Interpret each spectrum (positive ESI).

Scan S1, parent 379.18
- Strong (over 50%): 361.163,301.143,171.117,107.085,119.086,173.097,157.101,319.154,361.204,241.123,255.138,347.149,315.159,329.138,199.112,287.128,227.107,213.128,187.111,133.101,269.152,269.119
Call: Probably not a sample metabolite as such: calcium adduct ion, CaC16H34NO4Cl+. Estimated probability 0.55. It comes off at 463 s.

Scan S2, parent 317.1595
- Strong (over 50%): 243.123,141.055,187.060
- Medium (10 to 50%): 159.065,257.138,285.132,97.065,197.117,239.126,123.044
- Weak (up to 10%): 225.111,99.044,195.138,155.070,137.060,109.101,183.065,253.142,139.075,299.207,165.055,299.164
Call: By mass alone: 159.065 C7H11O4+, 155.070 C8H11O3+, 141.055 C7H9O3+, 123.044 C7H7O2+, 109.101 C8H13+, 99.044 C5H7O2+, 97.065 C6H9O+. No formula scored well. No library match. It comes off at 463 s.

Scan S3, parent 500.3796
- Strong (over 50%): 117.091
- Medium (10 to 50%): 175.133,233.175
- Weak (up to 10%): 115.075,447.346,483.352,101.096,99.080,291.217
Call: By mass alone: 117.091 C6H13O2+, 115.075 C6H11O2+. No formula scored well. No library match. It comes off at 465 s.

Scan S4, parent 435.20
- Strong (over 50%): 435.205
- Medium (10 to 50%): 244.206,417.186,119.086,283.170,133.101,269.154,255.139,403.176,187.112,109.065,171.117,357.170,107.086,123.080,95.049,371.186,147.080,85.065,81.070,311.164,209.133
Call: By mass alone: 171.117 C13H15+, 133.101 C10H13+, 123.080 C8H11O+, 119.086 C9H11+, 109.065 C7H9O+, 107.086 C8H11+, 95.049 C6H7O+, 85.065 C5H9O+, 81.070 C6H9+. No formula scored well. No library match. It comes off at 467 s.

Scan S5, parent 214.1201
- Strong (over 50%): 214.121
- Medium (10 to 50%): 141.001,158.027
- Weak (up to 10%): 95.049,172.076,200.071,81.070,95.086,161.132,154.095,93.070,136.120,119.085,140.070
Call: By mass alone: 95.086 C7H11+, 95.049 C6H7O+, 81.070 C6H9+. No formula scored well. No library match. It comes off at 470 s.

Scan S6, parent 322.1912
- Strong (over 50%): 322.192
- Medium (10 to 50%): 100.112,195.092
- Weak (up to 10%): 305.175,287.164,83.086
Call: By mass alone: 100.112 C6H14N+. No formula scored well. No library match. It comes off at 470 s.

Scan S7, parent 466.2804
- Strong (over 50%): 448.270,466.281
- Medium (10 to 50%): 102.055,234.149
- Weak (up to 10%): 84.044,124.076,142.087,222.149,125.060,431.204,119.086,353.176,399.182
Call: By mass alone: 142.087 C7H12NO2+, 124.076 C7H10NO+, 102.055 C4H8NO2+. No formula scored well. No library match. It comes off at 471 s.

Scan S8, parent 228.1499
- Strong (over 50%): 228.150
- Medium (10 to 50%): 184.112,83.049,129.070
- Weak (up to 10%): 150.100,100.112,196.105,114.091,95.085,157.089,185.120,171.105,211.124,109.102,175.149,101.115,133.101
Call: By mass alone: 129.070 C10H9+, 109.102 C8H13+, 100.112 C6H14N+, 95.085 C7H11+. No formula scored well. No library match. It comes off at 472 s.

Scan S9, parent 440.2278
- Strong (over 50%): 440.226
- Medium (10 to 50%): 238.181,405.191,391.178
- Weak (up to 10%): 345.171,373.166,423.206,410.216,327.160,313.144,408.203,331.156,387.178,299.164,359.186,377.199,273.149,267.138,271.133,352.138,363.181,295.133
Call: Probably not a sample metabolite as such: calcium adduct ion, CaC17H37N4O5Na+. Estimated probability 0.53. It comes off at 473 s.

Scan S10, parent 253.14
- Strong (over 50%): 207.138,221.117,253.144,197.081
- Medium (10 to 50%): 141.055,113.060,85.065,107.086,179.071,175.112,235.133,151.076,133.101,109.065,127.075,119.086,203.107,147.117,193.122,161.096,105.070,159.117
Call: By mass alone: 127.075 C7H11O2+, 113.060 C6H9O2+, 85.065 C5H9O+. No formula scored well. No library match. It comes off at 474 s.

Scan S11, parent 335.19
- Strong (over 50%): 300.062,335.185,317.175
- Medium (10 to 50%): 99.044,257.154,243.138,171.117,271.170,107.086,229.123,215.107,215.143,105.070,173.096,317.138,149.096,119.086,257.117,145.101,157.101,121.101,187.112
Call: By mass alone: 171.117 C13H15+, 157.101 C12H13+, 149.096 C10H13O+, 145.101 C11H13+, 121.101 C9H13+, 119.086 C9H11+, 107.086 C8H11+, 105.070 C8H9+, 99.044 C5H7O2+. No formula scored well. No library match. It comes off at 475 s.

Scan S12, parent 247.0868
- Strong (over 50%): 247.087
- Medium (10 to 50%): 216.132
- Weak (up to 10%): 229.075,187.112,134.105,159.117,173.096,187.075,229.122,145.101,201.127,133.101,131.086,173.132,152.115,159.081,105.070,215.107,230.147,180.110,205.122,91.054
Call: By mass alone: 159.117 C12H15+, 145.101 C11H13+, 133.101 C10H13+, 131.086 C10H11+, 105.070 C8H9+, 91.054 C7H7+. No formula scored well. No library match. It comes off at 476 s.

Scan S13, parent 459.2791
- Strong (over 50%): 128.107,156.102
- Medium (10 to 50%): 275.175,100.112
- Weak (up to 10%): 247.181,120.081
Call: By mass alone: 156.102 C8H14NO2+, 128.107 C7H14NO+, 120.081 C8H10N+, 100.112 C6H14N+. No formula scored well. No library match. It comes off at 476 s.

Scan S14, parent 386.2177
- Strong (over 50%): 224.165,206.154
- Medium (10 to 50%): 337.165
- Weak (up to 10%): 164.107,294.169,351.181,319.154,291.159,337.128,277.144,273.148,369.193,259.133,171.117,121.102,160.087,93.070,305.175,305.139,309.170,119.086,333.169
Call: By mass alone: 171.117 C13H15+, 164.107 C10H14NO+, 160.087 C9H10N3+, 121.102 C9H13+, 93.070 C7H9+. No formula scored well. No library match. It comes off at 478 s.

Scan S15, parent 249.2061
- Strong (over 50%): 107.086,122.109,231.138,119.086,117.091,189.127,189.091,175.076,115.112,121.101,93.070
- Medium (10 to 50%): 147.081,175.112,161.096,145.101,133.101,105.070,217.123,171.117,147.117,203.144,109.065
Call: By mass alone: 117.091 C6H13O2+, 115.112 C7H15O+. No formula scored well. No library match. It comes off at 479 s.

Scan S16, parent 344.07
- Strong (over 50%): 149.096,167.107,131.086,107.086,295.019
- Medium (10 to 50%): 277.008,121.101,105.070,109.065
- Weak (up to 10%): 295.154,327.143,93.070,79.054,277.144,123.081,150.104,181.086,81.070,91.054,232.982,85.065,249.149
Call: By mass alone: 131.086 C10H11+, 123.081 C8H11O+, 121.101 C9H13+, 109.065 C7H9O+, 107.086 C8H11+, 105.070 C8H9+, 93.070 C7H9+, 91.054 C7H7+, 85.065 C5H9O+, 81.070 C6H9+, 79.054 C6H7+. No formula scored well. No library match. It comes off at 480 s.

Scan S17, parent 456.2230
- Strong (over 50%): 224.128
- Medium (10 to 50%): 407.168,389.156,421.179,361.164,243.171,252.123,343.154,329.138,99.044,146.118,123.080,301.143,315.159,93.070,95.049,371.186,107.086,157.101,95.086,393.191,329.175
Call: By mass alone: 157.101 C12H13+, 146.118 C7H16NO2+, 107.086 C8H11+, 99.044 C5H7O2+, 95.086 C7H11+, 95.049 C6H7O+, 93.070 C7H9+. No formula scored well. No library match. It comes off at 482 s.

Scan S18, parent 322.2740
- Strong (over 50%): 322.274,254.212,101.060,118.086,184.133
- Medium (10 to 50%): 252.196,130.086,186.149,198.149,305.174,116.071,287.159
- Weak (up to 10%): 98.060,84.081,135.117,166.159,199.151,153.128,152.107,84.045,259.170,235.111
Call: By mass alone: 166.159 C11H20N+, 153.128 C10H17O+, 152.107 C9H14NO+, 135.117 C10H15+, 130.086 C6H12NO2+, 118.086 C5H12NO2+, 116.071 C5H10NO2+, 101.060 C5H9O2+, 98.060 C5H8NO+, 84.081 C5H10N+. No formula scored well. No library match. It comes off at 483 s.

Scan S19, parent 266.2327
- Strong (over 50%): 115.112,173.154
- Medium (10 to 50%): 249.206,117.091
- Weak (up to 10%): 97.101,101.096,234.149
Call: No formula scored well. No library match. It comes off at 484 s.

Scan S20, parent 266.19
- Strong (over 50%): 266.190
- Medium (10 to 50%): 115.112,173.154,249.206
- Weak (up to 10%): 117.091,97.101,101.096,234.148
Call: By mass alone: 173.154 C10H21O2+, 117.091 C6H13O2+, 115.112 C7H15O+, 97.101 C7H13+. No formula scored well. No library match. It comes off at 485 s.

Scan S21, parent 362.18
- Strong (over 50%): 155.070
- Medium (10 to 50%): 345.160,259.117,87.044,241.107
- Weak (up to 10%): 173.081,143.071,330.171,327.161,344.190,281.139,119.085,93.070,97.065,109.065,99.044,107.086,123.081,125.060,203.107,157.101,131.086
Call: By mass alone: 155.070 C8H11O3+, 143.071 C7H11O3+, 87.044 C4H7O2+. No formula scored well. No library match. It comes off at 488 s.

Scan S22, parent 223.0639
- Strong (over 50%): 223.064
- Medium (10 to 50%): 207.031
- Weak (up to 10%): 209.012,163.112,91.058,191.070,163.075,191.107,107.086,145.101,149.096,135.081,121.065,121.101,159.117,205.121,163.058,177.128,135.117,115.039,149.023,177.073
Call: By mass alone: 135.081 C9H11O+, 121.065 C8H9O+, 115.039 C5H7O3+, 107.086 C8H11+. No formula scored well. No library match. It comes off at 489 s.

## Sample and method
Source given for the study: environmental samples
Mass spectrometer: Q Exactive
Setting: coral reef, Moorea
Extract: solid-phase extraction (PPL)
Material: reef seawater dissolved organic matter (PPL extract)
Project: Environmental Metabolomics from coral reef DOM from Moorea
